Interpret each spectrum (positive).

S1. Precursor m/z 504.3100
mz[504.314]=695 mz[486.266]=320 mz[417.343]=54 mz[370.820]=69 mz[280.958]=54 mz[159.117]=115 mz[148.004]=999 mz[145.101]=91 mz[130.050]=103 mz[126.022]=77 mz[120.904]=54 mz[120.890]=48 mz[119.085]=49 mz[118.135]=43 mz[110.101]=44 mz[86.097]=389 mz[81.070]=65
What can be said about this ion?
Low-mass fragments fit 159.117 C12H15+, 145.101 C11H13+, 130.050 C5H8NO3+, 86.097 C5H12N+, 81.070 C6H9+. Retention 4.8 min.

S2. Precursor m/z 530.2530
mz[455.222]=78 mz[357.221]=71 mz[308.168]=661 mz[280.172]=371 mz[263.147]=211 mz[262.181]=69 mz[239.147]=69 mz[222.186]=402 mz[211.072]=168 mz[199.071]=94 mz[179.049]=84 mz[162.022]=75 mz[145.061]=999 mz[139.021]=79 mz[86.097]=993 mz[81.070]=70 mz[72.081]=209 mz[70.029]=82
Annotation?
Ion formula probably C27H41NNaO6S+. This ion alone may not settle the call. Retention 4.8 min.
Annotated peaks: 70.029: C3H4NO+; 72.081: C4H10N+; 81.070: C6H9+; 86.097: C5H12N+; 139.021: C7H7OS+; 162.022: C5H8NO3S+; 179.049: C13H7O+; 222.186: C14H24NO+; 239.147: C14H23OS+; 262.181: C16H24NO2+; 263.147: C16H23OS+; 280.172: C16H26NOS+; 308.168: C17H26NO2S+; 455.222: C25H36NaO4S+ (C2H5NO2 lost)

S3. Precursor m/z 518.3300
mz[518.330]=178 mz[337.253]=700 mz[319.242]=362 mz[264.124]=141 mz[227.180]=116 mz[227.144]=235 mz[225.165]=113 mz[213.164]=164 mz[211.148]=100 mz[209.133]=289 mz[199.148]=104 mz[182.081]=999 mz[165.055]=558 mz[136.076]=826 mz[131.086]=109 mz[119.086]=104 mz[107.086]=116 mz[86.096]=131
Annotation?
Ion formula probably C33H44NO4+. Retention 4.8 min.
Annotated peaks: 86.096: C5H12N+; 107.086: C8H11+; 119.086: C9H11+; 131.086: C10H11+; 136.076: C8H10NO+; 165.055: C9H9O3+; 182.081: C9H12NO3+; 199.148: C15H19+; 209.133: C16H17+; 211.148: C16H19+; 213.164: C16H21+; 225.165: C17H21+; 227.144: C16H19O+; 227.180: C17H23+; 264.124: C14H18NO4+; 319.242: C24H31+; 337.253: C24H33O+; 518.330: C33H44NO4+ precursor

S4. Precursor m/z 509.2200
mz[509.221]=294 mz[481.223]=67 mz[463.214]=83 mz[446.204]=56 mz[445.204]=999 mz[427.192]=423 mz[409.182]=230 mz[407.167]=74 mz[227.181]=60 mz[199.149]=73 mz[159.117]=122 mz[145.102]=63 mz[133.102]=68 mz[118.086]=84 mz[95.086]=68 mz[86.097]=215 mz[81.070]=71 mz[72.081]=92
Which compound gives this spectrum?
Mass differences fit CH2O2 + H2O to 445.204. Low-mass fragments fit 159.117 C12H15+, 145.102 C11H13+, 133.102 C10H13+, 118.086 C5H12NO2+, 95.086 C7H11+, 86.097 C5H12N+, 81.070 C6H9+, 72.081 C4H10N+. Tentative formulas, best first: C30H29N4O4+, score 0.08. Retention 4.7 min.

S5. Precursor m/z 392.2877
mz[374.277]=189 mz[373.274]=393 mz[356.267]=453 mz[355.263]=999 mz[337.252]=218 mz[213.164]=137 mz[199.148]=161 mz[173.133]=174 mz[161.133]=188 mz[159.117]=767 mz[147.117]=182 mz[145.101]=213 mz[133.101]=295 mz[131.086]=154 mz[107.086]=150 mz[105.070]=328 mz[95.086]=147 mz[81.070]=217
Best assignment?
[M+H-H2O]+ of C24H40O5; probably cholic acid, CC(CCC(=O)O)C1CCC2C3C(O)CC4CC(O)CCC4(C)C3CC(O)C12C or a near isomer. The selected precursor is its M+1 isotope peak. Retention 4.7 min.

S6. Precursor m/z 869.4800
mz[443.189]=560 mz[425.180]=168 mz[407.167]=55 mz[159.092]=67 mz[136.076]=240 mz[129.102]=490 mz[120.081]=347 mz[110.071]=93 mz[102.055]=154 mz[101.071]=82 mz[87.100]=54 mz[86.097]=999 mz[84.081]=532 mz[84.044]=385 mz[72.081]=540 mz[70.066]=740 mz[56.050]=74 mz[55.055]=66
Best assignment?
Low-mass fragments fit 159.092 C10H11N2+, 136.076 C8H10NO+, 120.081 C8H10N+, 110.071 C5H8N3+, 102.055 C4H8NO2+, 101.071 C4H9N2O+, 86.097 C5H12N+, 84.081 C5H10N+, 84.044 C4H6NO+, 72.081 C4H10N+, 70.066 C4H8N+, 56.050 C3H6N+, 55.055 C4H7+. Retention 4.7 min.

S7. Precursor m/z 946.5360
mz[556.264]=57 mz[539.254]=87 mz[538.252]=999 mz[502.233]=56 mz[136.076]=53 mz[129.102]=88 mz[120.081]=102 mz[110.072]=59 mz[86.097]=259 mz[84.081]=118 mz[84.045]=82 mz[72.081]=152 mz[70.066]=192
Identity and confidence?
Low-mass fragments fit 136.076 C8H10NO+, 120.081 C8H10N+, 110.072 C5H8N3+, 86.097 C5H12N+, 84.081 C5H10N+, 84.045 C4H6NO+, 72.081 C4H10N+, 70.066 C4H8N+. Retention 4.7 min.

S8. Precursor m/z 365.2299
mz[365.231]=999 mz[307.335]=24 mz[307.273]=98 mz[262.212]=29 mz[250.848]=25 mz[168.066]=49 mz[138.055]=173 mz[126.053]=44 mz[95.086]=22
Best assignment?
Ion formula probably C19H34NaO5+. This ion alone may not settle the call. Retention 4.9 min.

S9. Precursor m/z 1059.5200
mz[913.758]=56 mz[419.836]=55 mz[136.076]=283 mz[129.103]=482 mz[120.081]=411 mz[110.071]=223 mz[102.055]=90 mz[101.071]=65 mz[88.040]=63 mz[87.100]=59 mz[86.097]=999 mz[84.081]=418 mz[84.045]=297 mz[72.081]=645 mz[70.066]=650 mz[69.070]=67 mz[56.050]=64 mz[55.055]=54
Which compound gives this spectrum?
Low-mass fragments fit 136.076 C8H10NO+, 120.081 C8H10N+, 110.071 C5H8N3+, 102.055 C4H8NO2+, 101.071 C4H9N2O+, 88.040 C3H6NO2+, 86.097 C5H12N+, 84.081 C5H10N+, 84.045 C4H6NO+, 72.081 C4H10N+, 70.066 C4H8N+, 69.070 C5H9+, 56.050 C3H6N+, 55.055 C4H7+. Retention 4.7 min.

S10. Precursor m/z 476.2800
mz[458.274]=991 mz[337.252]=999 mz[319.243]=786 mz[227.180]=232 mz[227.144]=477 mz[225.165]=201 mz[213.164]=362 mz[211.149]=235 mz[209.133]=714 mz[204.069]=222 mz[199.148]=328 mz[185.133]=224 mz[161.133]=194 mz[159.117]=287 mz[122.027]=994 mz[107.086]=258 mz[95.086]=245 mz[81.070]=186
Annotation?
Low-mass fragments fit 161.133 C12H17+, 159.117 C12H15+, 107.086 C8H11+, 95.086 C7H11+, 81.070 C6H9+. Retention 4.8 min.

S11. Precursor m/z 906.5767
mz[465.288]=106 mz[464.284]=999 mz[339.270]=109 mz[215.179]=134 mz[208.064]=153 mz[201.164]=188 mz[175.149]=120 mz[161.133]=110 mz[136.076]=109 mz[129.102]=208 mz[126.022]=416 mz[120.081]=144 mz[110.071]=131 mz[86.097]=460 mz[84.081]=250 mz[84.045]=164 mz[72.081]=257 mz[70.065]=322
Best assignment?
Low-mass fragments fit 161.133 C12H17+, 136.076 C8H10NO+, 120.081 C8H10N+, 110.071 C5H8N3+, 86.097 C5H12N+, 84.081 C5H10N+, 84.045 C4H6NO+, 72.081 C4H10N+, 70.065 C4H8N+. Retention 4.6 min.

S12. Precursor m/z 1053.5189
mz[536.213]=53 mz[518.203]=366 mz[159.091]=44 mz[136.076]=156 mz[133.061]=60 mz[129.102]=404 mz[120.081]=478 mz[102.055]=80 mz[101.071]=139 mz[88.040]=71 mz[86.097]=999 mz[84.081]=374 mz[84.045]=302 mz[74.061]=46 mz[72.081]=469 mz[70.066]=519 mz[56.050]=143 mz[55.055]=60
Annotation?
Low-mass fragments fit 136.076 C8H10NO+, 120.081 C8H10N+, 102.055 C4H8NO2+, 101.071 C4H9N2O+, 88.040 C3H6NO2+, 86.097 C5H12N+, 84.081 C5H10N+, 84.045 C4H6NO+, 72.081 C4H10N+, 70.066 C4H8N+, 56.050 C3H6N+, 55.055 C4H7+. Retention 4.8 min.

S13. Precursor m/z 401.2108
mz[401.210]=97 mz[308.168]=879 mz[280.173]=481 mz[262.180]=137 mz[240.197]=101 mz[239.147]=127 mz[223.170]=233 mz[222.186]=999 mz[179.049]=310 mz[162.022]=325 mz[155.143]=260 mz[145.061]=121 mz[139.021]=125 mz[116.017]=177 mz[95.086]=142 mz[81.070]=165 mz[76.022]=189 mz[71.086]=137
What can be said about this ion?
C19H33N2O5S+; most likely C19H32N2O5S as [M+H]+. No structure assigned. Retention 4.7 min.
Annotated peaks: 71.086: C5H11+; 76.022: C2H6NS+; 81.070: C6H9+; 95.086: C7H11+; 116.017: C4H6NOS+; 139.021: C7H7OS+; 145.061: C5H9N2O3+; 155.143: C10H19O+; 162.022: C5H8NO3S+; 222.186: C14H24NO+; 223.170: C14H23O2+; 239.147: C14H23OS+; 240.197: C14H26NO2+; 262.180: C16H24NO2+; 280.173: C16H26NOS+; 308.168: C17H26NO2S+ (C2H7NO3 lost); 401.210: C19H33N2O5S+ precursor

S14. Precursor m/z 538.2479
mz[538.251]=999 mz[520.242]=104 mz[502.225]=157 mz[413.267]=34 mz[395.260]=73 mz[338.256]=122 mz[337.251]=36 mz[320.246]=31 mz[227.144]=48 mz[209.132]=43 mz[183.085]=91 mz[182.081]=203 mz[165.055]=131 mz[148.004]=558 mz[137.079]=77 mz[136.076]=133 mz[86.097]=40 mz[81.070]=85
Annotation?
Mass differences fit 2 H2O to 502.225. Low-mass fragments fit 86.097 C5H12N+, 81.070 C6H9+. Retention 4.7 min.

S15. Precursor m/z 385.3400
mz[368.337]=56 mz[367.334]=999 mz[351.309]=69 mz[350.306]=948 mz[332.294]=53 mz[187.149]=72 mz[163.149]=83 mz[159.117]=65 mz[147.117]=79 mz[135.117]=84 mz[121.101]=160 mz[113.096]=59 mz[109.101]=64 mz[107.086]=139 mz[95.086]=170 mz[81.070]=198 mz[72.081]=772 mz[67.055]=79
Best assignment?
C22H45N2O3+; most likely C22H44N2O3 as [M+H]+. No structure assigned. Retention 4.8 min.
Annotated peaks: 67.055: C5H7+; 72.081: C4H10N+; 81.070: C6H9+; 95.086: C7H11+; 107.086: C8H11+; 109.101: C8H13+; 113.096: C7H13O+; 121.101: C9H13+; 135.117: C10H15+; 147.117: C11H15+; 159.117: C12H15+; 163.149: C12H19+; 187.149: C14H19+; 332.294: C22H38NO+ (2 H2O + NH3 lost); 350.306: C22H40NO2+ (H2O + NH3 lost)

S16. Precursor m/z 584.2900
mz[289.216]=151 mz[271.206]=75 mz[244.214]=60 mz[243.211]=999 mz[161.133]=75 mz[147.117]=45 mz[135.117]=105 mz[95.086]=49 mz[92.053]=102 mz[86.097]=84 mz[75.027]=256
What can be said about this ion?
Tentative formulas, best first: C29H46NO9S+, score 0.52. If C29H46NO9S+: fragment formulas: 289.216 C19H29O2+, 271.206 C19H27O+, 243.211 C18H27+, 161.133 C12H17+, 147.117 C11H15+, 135.117 C10H15+, 95.086 C7H11+, 92.053 C3H10NS+, 86.097 C5H12N+, 75.027 C3H7S+. Retention 4.9 min.

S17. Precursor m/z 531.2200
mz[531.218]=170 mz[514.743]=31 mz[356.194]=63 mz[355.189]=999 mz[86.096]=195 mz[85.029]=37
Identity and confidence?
Mass differences fit C6H8O6 to 355.189. Low-mass fragments fit 86.096 C5H12N+. Retention 4.7 min.

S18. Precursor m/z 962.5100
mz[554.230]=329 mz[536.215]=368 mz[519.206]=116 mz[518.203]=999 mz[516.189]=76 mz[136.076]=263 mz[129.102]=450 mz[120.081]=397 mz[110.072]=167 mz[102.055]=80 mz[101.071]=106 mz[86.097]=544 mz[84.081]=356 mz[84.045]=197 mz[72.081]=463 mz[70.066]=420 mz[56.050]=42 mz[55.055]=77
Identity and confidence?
Low-mass fragments fit 136.076 C8H10NO+, 120.081 C8H10N+, 110.072 C5H8N3+, 102.055 C4H8NO2+, 101.071 C4H9N2O+, 86.097 C5H12N+, 84.081 C5H10N+, 84.045 C4H6NO+, 72.081 C4H10N+, 70.066 C4H8N+, 55.055 C4H7+. Retention 4.7 min.

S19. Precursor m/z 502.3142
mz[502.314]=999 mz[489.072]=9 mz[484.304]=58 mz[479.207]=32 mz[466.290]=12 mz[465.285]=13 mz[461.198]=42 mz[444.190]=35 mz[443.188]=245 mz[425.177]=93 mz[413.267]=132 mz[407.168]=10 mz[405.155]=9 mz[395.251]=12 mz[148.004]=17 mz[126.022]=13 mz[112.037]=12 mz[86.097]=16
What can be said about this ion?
Ion formula probably C27H45NNaO6+. This scan alone may not settle the call. Retention 4.6 min.

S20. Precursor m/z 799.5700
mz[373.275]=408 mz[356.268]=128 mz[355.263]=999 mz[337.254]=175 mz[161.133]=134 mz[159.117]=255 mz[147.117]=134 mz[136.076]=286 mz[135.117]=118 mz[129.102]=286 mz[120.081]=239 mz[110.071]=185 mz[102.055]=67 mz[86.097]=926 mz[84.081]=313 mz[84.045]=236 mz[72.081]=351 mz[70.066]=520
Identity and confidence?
Low-mass fragments fit 161.133 C12H17+, 159.117 C12H15+, 147.117 C11H15+, 136.076 C8H10NO+, 135.117 C10H15+, 120.081 C8H10N+, 110.071 C5H8N3+, 102.055 C4H8NO2+, 86.097 C5H12N+, 84.081 C5H10N+, 84.045 C4H6NO+, 72.081 C4H10N+, 70.066 C4H8N+. Retention 4.7 min.

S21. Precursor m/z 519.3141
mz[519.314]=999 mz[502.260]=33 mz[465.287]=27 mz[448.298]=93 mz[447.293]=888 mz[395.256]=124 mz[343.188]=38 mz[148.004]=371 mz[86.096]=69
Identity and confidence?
C24H48NaO10+; most likely C24H48O10 as [M+Na]+. No structure assigned. This ion alone may not settle the call. Retention 4.7 min.
Annotated peaks: 447.293: C21H44NaO8+ (C3H4O2 lost); 519.314: C24H48NaO10+ precursor

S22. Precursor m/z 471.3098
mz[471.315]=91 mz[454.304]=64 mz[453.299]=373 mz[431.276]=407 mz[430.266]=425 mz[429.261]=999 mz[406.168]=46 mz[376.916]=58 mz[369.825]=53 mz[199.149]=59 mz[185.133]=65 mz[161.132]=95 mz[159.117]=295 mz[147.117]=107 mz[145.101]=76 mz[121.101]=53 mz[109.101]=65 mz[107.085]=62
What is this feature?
Ion formula probably C29H43O5+. This scan alone may not settle the call. Retention 4.8 min.

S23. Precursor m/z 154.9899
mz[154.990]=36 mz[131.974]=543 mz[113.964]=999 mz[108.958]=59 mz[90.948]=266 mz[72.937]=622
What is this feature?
Reads as inorganic or metal-containing ion. Retention 4.7 min.

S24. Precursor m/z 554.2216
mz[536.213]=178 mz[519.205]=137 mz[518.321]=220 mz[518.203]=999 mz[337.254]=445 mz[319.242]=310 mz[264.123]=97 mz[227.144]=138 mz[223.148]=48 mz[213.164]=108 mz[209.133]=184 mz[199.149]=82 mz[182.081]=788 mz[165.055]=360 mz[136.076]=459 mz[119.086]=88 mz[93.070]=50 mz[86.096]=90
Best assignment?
Mass differences fit H2O to 536.213, 2 H2O to 518.203. Tentative formulas, best first: C26H36NO12+, score 0.66; C30H36NO7S+, score 0.11. If C26H36NO12+: assigned ions: 536.213 C26H34NO11+, 518.203 C26H32NO10+, 264.123 C14H18NO4+, 227.144 C16H19O+, 223.148 C17H19+, 213.164 C16H21+, 209.133 C16H17+, 199.149 C15H19+, 182.081 C9H12NO3+, 165.055 C9H9O3+, 136.076 C8H10NO+, 119.086 C9H11+, 93.070 C7H9+, 86.096 C5H12N+. Retention 4.8 min.

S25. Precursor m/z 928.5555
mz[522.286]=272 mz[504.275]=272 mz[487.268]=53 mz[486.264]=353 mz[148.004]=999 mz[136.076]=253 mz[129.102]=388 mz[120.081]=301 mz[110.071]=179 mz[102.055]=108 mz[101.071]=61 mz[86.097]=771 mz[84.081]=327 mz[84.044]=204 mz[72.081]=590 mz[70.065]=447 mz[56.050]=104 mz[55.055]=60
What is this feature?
Low-mass fragments fit 136.076 C8H10NO+, 120.081 C8H10N+, 110.071 C5H8N3+, 102.055 C4H8NO2+, 101.071 C4H9N2O+, 86.097 C5H12N+, 84.081 C5H10N+, 84.044 C4H6NO+, 72.081 C4H10N+, 70.065 C4H8N+, 56.050 C3H6N+, 55.055 C4H7+. Retention 4.6 min.

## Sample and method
Species: Mus musculus
MS platform: Q Exactive
Method: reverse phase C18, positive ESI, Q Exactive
Extract: methanol-water (1:1)
Project: ABX 3D Mouse Plates 1-16
Tags: 3DMouse
Accession: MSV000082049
